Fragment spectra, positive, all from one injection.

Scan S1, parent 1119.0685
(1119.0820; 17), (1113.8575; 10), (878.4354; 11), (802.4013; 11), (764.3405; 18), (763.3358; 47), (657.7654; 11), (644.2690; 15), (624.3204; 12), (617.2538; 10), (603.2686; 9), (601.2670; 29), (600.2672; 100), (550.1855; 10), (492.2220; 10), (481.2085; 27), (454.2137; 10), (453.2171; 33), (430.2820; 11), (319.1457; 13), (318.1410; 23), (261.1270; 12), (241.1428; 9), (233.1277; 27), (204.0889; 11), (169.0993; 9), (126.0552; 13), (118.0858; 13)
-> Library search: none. No formula scored well. Fragments with one fitting formula: 126.0552 C6H8NO2+, 118.0858 C5H12NO2+. RT = 4.4 min

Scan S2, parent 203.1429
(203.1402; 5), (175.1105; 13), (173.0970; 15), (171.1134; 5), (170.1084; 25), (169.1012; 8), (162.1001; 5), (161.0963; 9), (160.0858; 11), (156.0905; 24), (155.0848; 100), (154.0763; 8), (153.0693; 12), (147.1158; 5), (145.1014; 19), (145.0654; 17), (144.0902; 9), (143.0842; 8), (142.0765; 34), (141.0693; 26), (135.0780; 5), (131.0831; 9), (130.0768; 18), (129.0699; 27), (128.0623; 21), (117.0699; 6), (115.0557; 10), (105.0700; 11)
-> C14H19O+; most likely C14H18O as [M+H]+. No structure assigned. (p = 0.78). RT = 4.4 min.
Peaks:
  170.1084 = C13H14+•
  169.1012 = C13H13+ loss of CH6O
  161.0963 = C11H13O+ loss of C3H6
  155.0848 = C12H11+ loss of C2H8O
  147.1158 = C11H15+ loss of C3H4O
  145.1014 = C11H13+ loss of C3H6O
  145.0654 = C10H9O+ loss of C4H10
  141.0693 = C11H9+ loss of C3H10O
  130.0768 = C10H10+•
  129.0699 = C10H9+ loss of C4H10O
  128.0623 = C10H8+•
  117.0699 = C9H9+ loss of C5H10O
  105.0700 = C8H9+ loss of C6H10O

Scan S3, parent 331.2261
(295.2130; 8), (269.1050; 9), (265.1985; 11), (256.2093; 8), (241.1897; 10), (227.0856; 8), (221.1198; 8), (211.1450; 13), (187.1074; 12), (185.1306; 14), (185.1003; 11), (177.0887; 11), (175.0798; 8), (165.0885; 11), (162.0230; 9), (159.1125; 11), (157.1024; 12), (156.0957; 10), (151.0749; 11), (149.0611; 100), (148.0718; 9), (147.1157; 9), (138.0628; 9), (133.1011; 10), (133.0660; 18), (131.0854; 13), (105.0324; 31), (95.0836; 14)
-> Ion formula probably C21H31O3+. This scan alone may not settle the call. RT = 4.5 min

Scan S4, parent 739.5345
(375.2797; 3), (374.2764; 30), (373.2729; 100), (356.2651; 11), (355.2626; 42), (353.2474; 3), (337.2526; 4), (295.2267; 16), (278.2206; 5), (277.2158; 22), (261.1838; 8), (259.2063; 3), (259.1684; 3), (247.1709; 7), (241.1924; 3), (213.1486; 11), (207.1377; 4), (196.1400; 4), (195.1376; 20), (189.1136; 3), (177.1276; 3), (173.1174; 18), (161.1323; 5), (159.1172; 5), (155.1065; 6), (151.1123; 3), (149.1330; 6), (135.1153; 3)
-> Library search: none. No formula scored well. Fragments with one fitting formula: 173.1174 C9H17O3+, 161.1323 C12H17+, 155.1065 C9H15O2+. RT = 4.7 min

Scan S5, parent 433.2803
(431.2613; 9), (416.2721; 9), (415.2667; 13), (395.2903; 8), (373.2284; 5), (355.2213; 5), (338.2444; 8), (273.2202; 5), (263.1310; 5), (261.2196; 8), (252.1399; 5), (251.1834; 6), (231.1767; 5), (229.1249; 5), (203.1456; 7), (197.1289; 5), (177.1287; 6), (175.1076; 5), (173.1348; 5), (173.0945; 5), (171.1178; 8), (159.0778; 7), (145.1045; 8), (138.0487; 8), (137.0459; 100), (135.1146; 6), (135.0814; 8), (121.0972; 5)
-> Ion formula probably C23H37N4O4+. (p = 0.52). RT = 5.5 min.
Peaks:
  338.2444 = C18H32N3O3+ loss of C5H5NO
  273.2202 = C19H29O+
  197.1289 = C10H17N2O2+
  175.1076 = C7H15N2O3+
  137.0459 = C5H5N4O+
  135.0814 = C9H11O+
  121.0972 = C4H13N2O2+

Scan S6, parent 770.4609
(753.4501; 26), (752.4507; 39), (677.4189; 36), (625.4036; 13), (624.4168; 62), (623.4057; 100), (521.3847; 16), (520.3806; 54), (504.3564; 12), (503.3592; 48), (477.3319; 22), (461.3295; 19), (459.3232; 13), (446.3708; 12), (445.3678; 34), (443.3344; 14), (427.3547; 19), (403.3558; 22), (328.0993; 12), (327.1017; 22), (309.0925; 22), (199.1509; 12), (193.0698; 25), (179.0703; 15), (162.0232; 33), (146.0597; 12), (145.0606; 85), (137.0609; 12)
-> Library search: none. No formula scored well. Losses from the precursor: H2O to 752.4507. Fragments with one fitting formula: 145.0606 C5H9N2O3+. RT = 6.9 min

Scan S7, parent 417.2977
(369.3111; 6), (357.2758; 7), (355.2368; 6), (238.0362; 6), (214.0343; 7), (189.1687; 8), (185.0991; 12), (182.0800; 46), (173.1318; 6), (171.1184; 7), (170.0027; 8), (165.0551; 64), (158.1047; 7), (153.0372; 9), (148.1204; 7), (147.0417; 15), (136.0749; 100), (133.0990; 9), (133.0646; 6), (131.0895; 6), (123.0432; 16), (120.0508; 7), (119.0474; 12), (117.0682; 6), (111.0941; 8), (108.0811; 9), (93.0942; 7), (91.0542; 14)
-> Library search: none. No formula scored well. Fragments with one fitting formula: 173.1318 C13H17+, 108.0811 C7H10N+, 91.0542 C7H7+. RT = 7.5 min

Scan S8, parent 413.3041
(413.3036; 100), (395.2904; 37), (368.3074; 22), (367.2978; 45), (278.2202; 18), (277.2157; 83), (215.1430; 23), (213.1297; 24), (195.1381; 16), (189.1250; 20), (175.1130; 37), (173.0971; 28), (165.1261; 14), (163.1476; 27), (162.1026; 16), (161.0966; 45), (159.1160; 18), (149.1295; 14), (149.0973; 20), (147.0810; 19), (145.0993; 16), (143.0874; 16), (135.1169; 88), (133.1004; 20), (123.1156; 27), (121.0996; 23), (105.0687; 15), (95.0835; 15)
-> The ion is C27H41O3+. RT = 7.5 min

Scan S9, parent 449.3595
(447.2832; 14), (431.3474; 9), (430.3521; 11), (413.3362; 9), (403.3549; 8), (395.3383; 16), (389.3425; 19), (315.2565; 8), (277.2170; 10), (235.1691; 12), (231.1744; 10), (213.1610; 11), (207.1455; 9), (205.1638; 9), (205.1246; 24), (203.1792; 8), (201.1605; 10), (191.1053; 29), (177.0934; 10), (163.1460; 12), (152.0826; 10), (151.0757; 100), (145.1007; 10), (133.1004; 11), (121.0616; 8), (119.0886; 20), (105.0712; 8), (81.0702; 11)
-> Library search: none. Candidate ion formulas, none certain: C26H50NaO4+, score 0.13. Fragments with one fitting formula: 151.0757 C9H11O2+, 145.1007 C11H13+, 81.0702 C6H9+. RT = 7.5 min

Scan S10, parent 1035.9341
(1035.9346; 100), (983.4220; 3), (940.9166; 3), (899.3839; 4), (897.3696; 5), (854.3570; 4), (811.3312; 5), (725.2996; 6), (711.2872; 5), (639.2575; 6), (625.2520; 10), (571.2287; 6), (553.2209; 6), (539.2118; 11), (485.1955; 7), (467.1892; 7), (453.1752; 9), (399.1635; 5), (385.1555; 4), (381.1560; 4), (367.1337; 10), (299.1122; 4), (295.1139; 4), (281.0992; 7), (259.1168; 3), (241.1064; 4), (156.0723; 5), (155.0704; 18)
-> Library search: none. No formula scored well. Fragments with one fitting formula: 155.0704 C8H11O3+. RT = 8.0 min

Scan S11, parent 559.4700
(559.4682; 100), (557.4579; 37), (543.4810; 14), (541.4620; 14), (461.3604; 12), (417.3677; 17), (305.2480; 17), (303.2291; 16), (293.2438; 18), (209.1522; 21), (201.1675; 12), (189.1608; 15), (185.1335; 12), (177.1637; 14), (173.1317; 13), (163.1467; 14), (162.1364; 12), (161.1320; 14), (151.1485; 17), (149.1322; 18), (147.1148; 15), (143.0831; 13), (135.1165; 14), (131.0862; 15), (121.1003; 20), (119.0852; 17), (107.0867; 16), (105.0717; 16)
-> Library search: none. No formula scored well. Fragments with one fitting formula: 161.1320 C12H17+, 151.1485 C11H19+, 149.1322 C11H17+, 135.1165 C10H15+, 119.0852 C9H11+. RT = 9.0 min

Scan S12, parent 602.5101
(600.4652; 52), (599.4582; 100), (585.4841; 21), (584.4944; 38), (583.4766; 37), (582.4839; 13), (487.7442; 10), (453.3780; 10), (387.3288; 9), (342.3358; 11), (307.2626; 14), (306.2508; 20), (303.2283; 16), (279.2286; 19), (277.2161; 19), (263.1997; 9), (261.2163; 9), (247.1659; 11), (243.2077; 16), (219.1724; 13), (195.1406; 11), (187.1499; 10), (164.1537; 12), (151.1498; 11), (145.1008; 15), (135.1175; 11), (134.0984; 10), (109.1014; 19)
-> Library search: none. No formula scored well. Losses from the precursor: NH3 to 585.4841. Fragments with one fitting formula: 145.1008 C11H13+, 109.1014 C8H13+. RT = 9.1 min

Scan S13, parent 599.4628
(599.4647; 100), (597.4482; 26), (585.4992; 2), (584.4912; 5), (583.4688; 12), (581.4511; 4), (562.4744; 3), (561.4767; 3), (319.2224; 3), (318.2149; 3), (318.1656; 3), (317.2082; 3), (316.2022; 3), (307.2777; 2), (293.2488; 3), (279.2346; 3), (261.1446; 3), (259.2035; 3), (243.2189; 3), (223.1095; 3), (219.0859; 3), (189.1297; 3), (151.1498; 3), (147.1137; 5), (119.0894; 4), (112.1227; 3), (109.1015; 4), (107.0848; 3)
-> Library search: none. No formula scored well. Losses from the precursor: H2O to 581.4511. Fragments with one fitting formula: 109.1015 C8H13+. RT = 9.2 min

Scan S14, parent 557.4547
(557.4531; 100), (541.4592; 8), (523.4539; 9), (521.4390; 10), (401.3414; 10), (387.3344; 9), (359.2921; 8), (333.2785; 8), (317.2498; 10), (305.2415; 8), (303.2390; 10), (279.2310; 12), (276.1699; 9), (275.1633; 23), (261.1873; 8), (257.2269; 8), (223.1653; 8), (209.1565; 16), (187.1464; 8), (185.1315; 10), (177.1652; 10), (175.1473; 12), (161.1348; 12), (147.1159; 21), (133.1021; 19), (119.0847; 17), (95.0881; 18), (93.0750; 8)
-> Ion formula probably C36H61O4+. This scan alone may not settle the call. RT = 9.2 min

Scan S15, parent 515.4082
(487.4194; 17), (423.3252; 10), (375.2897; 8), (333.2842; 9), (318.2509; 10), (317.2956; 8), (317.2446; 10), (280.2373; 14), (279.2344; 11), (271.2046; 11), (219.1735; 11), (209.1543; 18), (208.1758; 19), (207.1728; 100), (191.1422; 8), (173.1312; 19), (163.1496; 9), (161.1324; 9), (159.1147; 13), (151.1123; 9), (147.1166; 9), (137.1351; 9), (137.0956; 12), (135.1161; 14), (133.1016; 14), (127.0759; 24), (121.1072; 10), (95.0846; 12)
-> The ion is C33H55O4+. This scan alone may not settle the call. RT = 9.2 min

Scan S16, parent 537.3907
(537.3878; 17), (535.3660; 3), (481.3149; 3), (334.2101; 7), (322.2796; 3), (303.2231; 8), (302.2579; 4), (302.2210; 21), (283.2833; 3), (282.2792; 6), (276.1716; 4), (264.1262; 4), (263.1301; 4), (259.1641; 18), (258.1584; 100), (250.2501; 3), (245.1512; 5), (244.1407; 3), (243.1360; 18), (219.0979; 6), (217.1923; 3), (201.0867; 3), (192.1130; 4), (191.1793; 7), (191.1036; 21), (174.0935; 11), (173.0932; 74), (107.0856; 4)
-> Ion formula probably C33H54NaO4+. This ion alone may not settle the call. (p = 0.86). RT = 9.3 min.
Peaks:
  537.3878 = precursor
  258.1584 = C15H23NaO2+•
  245.1512 = C14H22NaO2+
  243.1360 = C14H20NaO2+
  191.1793 = C14H23+
  191.1036 = C10H16NaO2+
  173.0932 = C10H14NaO+

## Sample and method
Sample origin: Mus musculus
Acquired on: impact
Method: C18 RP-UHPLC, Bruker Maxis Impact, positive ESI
Health: healthy
Material: caecum tissue
Extract: methanol-water (1:1)
Title: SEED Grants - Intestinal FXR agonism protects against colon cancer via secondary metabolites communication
